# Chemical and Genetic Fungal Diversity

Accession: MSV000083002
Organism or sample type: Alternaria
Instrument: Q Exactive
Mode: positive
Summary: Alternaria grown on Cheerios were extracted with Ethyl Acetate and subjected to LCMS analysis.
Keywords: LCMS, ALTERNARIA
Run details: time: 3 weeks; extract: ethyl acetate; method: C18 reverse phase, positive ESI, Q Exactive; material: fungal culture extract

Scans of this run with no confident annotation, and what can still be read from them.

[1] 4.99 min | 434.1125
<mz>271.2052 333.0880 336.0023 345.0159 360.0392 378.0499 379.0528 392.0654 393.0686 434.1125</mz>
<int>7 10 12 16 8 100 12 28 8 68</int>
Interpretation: Neutral losses: C3H6 to 392.0654, C4H8 to 378.0499.

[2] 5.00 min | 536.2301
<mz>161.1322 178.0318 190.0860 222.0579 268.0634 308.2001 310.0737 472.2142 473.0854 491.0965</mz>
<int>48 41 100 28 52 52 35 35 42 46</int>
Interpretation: Best ion formula, uncertain: C27H38NO8S+. Estimated probability 0.77.
Peaks: 472.2142: C26H34NO5S+; 310.0737: C14H16NO5S+; 308.2001: C21H26NO+; 268.0634: C12H14NO4S+; 222.0579: C11H12NO2S+; 190.0860: C11H12NO2+; 178.0318: C9H8NOS+; 161.1322: C12H17+

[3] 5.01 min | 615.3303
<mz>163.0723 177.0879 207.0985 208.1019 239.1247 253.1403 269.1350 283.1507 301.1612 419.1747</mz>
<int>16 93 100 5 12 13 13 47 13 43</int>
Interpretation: Best ion formula, uncertain: C26H51N2O14+. This ion alone may not settle the call.
